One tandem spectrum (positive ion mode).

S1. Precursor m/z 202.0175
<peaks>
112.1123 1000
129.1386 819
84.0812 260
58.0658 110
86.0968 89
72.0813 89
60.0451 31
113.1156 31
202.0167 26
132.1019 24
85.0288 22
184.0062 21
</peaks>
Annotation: No formula scored well. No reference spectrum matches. Elutes at 74 s.

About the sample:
Organism: Mus musculus
Acquired on: Q Exactive Plus
This injection: time: 10 days of treatment; treatment: vehicle; health: acute Chagas disease (T. cruzi infected); material: large intestine tissue; intestine segment position: A
Title: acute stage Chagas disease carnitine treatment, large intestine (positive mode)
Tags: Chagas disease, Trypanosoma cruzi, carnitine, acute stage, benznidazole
